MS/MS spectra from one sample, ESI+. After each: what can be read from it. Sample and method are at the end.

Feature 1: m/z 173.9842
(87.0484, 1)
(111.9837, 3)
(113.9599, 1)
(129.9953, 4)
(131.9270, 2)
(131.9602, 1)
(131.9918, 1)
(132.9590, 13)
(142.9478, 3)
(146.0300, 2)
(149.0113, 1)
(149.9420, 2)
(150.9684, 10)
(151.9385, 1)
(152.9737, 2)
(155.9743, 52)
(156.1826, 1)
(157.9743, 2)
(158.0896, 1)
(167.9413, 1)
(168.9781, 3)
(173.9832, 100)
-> Likely inorganic or metal-containing ion. (p = 0.80). Retention 0.3 min.

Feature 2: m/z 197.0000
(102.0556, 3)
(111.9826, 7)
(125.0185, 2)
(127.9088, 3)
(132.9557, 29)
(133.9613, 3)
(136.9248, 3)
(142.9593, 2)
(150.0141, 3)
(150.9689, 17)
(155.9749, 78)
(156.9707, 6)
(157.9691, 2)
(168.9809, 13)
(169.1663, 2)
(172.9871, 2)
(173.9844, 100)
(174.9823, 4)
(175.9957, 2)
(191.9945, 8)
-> Likely inorganic or metal-containing ion. (p = 0.80). Retention 0.3 min.

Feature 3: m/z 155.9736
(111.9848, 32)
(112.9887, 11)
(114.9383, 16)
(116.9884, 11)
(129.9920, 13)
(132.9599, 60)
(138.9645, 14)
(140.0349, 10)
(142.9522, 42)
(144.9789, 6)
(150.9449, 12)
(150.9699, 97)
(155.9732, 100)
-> Likely inorganic or metal-containing ion. (p = 0.80). Retention 0.3 min.

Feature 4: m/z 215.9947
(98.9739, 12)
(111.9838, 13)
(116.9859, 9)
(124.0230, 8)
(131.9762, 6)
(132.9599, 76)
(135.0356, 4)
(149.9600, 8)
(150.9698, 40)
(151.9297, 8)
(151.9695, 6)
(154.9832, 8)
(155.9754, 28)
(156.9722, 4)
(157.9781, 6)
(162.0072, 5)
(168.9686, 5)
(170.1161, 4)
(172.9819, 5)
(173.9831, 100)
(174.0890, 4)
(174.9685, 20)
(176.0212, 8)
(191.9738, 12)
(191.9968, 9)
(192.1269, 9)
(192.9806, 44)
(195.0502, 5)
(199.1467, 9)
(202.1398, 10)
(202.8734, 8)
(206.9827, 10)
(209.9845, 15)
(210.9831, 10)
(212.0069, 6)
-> Likely inorganic or metal-containing ion. (p = 0.80). Retention 0.4 min.

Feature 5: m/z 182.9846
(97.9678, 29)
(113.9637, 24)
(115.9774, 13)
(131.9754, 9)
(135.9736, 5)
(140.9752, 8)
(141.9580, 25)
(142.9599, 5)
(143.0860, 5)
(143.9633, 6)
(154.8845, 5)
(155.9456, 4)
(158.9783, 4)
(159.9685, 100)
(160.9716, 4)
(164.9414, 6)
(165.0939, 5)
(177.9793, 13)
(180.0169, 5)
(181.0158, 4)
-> Likely inorganic or metal-containing ion. (p = 0.80). Retention 0.4 min.

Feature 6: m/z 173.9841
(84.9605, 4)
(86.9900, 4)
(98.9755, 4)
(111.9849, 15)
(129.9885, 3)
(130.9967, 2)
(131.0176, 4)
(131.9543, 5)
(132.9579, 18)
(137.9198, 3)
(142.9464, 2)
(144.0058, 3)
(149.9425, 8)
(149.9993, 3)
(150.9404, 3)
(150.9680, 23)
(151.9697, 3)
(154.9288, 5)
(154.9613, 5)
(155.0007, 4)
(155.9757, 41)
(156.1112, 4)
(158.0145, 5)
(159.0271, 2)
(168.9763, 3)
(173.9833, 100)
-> Likely inorganic or metal-containing ion. (p = 0.80). Retention 0.7 min.

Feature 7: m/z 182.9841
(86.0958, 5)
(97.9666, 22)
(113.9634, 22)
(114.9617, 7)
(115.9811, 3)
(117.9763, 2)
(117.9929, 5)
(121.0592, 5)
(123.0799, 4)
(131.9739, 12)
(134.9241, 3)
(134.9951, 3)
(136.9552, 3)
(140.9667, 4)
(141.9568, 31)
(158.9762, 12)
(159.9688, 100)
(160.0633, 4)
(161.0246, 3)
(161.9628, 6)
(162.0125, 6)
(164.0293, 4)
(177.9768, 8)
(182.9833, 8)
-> Likely inorganic or metal-containing ion. (p = 0.80). Retention 0.8 min.

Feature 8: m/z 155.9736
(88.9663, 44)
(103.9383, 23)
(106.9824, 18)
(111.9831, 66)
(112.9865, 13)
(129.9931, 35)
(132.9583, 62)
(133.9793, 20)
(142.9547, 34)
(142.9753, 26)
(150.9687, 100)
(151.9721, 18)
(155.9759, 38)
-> Likely inorganic or metal-containing ion. (p = 0.80). Retention 0.8 min.

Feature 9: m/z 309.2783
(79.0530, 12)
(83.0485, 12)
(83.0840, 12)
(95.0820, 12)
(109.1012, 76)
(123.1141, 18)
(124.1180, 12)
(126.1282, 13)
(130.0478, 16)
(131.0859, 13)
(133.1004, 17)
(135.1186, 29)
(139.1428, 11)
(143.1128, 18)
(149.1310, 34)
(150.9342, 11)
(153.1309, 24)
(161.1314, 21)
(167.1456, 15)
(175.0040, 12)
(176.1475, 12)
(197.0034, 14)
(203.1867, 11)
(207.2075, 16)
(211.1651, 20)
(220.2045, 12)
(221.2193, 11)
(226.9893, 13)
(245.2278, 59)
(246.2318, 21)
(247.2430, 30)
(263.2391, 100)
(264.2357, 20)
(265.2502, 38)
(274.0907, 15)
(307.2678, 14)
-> Unknown. Retention 0.8 min.

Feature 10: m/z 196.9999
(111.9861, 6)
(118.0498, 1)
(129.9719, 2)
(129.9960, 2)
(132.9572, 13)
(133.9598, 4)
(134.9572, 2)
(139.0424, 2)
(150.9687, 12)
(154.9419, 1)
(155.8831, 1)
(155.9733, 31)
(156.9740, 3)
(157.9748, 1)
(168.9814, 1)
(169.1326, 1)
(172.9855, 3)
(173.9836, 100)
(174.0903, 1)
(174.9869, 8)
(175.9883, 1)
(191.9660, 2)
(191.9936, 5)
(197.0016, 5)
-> Likely inorganic or metal-containing ion. (p = 0.80). Retention 0.9 min.

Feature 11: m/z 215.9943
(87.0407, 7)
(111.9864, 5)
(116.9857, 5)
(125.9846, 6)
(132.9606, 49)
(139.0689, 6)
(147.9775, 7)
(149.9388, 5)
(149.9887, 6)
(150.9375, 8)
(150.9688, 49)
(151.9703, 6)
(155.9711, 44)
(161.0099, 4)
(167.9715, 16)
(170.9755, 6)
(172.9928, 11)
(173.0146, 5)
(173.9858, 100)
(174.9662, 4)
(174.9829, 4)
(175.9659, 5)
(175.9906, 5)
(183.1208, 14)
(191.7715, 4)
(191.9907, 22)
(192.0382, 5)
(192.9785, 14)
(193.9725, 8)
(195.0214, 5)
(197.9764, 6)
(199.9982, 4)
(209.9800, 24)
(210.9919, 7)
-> Likely inorganic or metal-containing ion. (p = 0.80). Retention 0.9 min.

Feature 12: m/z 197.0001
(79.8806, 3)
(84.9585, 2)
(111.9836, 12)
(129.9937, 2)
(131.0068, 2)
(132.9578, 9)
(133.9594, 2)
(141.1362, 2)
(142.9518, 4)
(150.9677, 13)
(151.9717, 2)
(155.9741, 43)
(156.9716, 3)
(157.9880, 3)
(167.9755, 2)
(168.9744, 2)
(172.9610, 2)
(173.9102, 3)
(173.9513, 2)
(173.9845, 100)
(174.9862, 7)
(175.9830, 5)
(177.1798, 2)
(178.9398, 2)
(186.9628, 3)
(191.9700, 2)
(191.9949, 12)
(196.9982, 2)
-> Likely inorganic or metal-containing ion. (p = 0.80). Retention 1.3 min.

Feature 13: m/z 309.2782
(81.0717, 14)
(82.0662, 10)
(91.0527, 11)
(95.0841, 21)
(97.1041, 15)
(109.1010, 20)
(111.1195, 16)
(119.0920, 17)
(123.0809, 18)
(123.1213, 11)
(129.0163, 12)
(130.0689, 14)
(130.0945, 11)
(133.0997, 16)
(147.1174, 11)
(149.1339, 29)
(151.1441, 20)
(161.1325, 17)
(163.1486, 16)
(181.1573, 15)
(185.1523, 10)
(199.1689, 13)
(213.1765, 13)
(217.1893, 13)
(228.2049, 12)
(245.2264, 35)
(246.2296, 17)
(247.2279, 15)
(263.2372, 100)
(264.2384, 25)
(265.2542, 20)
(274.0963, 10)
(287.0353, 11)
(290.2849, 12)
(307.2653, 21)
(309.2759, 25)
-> Likely the lipid FA 18:2 ethyl ester (C20H36O2, [M+H]+). Retention 1.3 min.

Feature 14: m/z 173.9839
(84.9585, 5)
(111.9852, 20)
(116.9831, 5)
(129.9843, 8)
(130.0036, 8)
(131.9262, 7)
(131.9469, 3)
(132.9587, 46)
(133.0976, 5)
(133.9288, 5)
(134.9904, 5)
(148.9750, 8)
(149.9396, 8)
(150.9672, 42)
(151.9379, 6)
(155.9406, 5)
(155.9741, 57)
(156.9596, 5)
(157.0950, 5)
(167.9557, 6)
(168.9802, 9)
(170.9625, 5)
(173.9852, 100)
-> Likely inorganic or metal-containing ion. (p = 0.80). Retention 1.4 min.

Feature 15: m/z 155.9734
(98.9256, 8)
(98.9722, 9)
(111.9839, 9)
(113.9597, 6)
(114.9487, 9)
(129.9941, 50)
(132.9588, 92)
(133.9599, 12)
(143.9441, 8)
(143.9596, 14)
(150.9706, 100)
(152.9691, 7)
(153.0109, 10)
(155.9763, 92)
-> Likely inorganic or metal-containing ion. (p = 0.80). Retention 1.4 min.

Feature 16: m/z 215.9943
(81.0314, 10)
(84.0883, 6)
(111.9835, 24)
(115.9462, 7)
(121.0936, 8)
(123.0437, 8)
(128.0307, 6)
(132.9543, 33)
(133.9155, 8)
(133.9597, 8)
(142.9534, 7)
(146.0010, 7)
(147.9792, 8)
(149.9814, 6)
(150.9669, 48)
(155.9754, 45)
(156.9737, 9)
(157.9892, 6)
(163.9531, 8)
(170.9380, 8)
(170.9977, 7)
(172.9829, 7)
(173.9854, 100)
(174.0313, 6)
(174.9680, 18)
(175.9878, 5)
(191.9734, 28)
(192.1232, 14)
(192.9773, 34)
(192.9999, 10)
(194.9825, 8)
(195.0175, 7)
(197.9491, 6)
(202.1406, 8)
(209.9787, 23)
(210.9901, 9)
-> Likely inorganic or metal-containing ion. (p = 0.80). Retention 1.5 min.

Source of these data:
Mass spectrometer: maXis
Run type: blank
Study: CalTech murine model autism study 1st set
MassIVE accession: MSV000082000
